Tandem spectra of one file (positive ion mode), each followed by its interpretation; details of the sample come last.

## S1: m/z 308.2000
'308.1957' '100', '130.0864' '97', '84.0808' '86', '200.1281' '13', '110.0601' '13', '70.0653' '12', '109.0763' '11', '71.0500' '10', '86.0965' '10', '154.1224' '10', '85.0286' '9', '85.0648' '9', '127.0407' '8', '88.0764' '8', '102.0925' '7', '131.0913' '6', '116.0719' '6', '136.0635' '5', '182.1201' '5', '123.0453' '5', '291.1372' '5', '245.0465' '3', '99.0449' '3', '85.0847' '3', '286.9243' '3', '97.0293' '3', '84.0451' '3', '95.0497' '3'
Likely formula C16H25N3O3 ([M+H]+, ion C16H26N3O3+). Retention 0.5 min.

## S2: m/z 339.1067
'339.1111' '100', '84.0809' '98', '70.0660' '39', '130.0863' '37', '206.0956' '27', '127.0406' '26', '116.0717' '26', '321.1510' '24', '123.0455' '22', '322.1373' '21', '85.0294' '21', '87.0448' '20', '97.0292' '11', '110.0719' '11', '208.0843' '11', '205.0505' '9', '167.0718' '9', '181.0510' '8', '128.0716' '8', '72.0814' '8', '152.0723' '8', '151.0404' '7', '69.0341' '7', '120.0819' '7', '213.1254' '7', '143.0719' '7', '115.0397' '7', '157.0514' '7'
Fragments with one fitting formula: 128.0716 C6H10NO2+, 120.0819 C8H10N+, 116.0717 C5H10NO2+, 87.0448 C4H7O2+, 85.0294 C4H5O2+, 84.0809 C5H10N+, 72.0814 C4H10N+, 70.0660 C4H8N+. Retention 0.5 min.

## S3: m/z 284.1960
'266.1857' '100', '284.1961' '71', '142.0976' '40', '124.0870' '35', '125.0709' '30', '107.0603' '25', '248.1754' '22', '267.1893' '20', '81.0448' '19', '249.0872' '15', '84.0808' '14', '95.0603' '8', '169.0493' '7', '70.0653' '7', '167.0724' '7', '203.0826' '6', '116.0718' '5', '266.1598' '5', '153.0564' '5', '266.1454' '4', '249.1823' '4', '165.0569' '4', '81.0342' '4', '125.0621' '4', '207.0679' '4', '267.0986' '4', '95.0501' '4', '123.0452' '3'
Precursor loses H2O to 266.1857, 2 H2O to 248.1754. Fragment formulas: 266.1857 C14H24N3O2+, 142.0976 C6H12N3O+, 124.0870 C6H10N3+. Likely formula C14H25N3O3 ([M+H]+, ion C14H26N3O3+). Retention 0.6 min.
Chance of each structure for C14H25N3O3 [M+H]+: CCCCCC(O)CC(=O)NC(CO)Cc1cnc[nH]1 (in silico), p=0.06 | O=C(CCCCCCCO)NC(CO)Cc1cnc[nH]1 (in silico), p=0.03 | CCC(O)CCCCC(=O)NC(CO)Cc1cnc[nH]1 (in silico), p=0.03 | not listed, p=0.88

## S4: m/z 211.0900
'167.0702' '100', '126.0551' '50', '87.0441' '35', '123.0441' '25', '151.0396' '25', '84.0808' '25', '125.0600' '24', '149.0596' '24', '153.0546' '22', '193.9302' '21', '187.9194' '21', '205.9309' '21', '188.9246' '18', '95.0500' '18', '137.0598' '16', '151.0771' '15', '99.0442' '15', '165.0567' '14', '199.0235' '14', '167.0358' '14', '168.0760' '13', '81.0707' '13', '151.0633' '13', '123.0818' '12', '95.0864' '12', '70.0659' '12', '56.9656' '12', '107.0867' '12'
Fragments with one fitting formula: 107.0867 C8H11+, 95.0864 C7H11+, 95.0500 C6H7O+, 84.0808 C5H10N+, 81.0707 C6H9+, 70.0659 C4H8N+. Retention 0.5 min.

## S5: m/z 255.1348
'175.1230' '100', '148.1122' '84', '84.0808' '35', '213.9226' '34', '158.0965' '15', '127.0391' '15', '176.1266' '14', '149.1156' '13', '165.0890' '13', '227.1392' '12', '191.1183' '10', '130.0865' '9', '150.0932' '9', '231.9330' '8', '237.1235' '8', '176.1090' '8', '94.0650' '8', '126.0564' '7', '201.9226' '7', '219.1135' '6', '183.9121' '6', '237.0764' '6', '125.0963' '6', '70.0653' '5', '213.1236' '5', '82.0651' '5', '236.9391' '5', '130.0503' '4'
Precursor loses CO to 227.1392, CH2O2 + H2O to 191.1183. [M+H]+ of C12H18N2O4; best candidate, uncertain: pyrraline, NC(CCCCn1c(C=O)ccc1CO)C(=O)O. Retention 0.6 min.
Chance of each structure for C12H18N2O4 [M+H]+: pyrraline, NC(CCCCn1c(C=O)ccc1CO)C(=O)O, p=0.65 | not listed, p=0.35

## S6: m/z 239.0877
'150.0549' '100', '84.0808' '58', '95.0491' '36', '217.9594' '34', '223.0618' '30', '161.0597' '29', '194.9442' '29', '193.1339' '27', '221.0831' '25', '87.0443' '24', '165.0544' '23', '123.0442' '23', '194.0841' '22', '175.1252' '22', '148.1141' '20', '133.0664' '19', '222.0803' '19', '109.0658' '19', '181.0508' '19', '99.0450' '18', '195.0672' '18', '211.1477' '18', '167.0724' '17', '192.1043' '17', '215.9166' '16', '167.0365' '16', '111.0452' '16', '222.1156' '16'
Fragments with one fitting formula: 111.0452 C6H7O2+, 109.0658 C7H9O+, 99.0450 C5H7O2+, 87.0443 C4H7O2+. Retention 0.6 min.

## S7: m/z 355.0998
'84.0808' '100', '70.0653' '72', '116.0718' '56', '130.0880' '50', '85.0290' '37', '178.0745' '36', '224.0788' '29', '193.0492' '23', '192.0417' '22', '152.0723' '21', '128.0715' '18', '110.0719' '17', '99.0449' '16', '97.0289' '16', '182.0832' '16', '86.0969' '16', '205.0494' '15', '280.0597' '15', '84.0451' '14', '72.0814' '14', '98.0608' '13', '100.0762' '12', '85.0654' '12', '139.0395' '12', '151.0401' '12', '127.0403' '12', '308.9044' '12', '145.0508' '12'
Precursor loses C6H10O5 to 193.0492. Fragments with one fitting formula: 128.0715 C6H10NO2+, 116.0718 C5H10NO2+, 99.0449 C5H7O2+, 86.0969 C5H12N+, 85.0290 C4H5O2+, 84.0808 C5H10N+, 84.0451 C4H6NO+, 70.0653 C4H8N+. Retention 0.6 min.

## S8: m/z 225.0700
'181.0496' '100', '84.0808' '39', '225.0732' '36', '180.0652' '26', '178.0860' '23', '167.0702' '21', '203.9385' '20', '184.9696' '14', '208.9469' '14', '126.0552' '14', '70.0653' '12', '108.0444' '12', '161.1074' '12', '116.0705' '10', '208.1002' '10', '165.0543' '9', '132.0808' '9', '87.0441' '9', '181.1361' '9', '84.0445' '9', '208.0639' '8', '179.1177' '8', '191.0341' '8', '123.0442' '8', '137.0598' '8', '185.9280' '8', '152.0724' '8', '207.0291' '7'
Fragments with one fitting formula: 132.0808 C9H10N+, 87.0441 C4H7O2+, 84.0808 C5H10N+, 84.0445 C4H6NO+, 70.0653 C4H8N+. Retention 0.5 min.

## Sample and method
Organism: Homo sapiens
Mass spectrometer: Q Exactive
Preparation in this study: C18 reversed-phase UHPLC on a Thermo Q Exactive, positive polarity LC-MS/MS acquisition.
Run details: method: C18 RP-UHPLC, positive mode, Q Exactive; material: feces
Study: ONR HumanStudy
Keywords: Sleep
Accession: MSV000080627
